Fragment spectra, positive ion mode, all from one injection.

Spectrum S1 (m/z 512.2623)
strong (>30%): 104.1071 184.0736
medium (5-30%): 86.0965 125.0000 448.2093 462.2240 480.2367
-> A weak lead: PC 14:1;O2, C22H42NO10P, [M+H]+. (p = 0.87). RT = 5.1 min.
Peaks:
480.2367 = C21H39NO9P+ (loss of CH4O)
462.2240 = C21H37NO8P+ (loss of CH6O2)
448.2093 = C20H35NO8P+ (loss of C2H8O2)
184.0736 = C5H15NO4P+
125.0000 = C2H6O4P+
104.1071 = C5H14NO+
86.0965 = C5H12N+

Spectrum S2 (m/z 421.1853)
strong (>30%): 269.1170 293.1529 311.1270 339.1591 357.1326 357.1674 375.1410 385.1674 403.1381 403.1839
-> C22H29O8+; most likely C22H28O8 as [M+H]+. No structure assigned. (p = 0.86). RT = 5.1 min.
Peaks:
357.1326 = C20H21O6+ (loss of C2H8O2)
339.1591 = C21H23O4+ (loss of CH6O4)
311.1270 = C19H19O4+
293.1529 = C20H21O2+
269.1170 = C17H17O3+

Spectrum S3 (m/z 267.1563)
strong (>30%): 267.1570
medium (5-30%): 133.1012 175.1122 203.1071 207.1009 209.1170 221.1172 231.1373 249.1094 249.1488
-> Best ion formula, uncertain: C13H24NaO4+. The call may need more than this one scan. (p = 0.77). RT = 5.1 min.
Peaks:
267.1570 = C13H24NaO4+ (precursor)
175.1122 = C12H15O+ (loss of CH9NaO3)

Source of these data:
Source given for the study: environmental samples
Acquired on: Q Exactive
Preparation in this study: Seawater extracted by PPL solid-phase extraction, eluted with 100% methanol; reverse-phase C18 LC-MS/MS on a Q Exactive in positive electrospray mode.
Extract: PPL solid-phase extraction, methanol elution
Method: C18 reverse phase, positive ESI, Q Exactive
Material: seawater dissolved organic matter
Latitude and longitude as deposited: 34.85 N, 121.58 W
Dataset: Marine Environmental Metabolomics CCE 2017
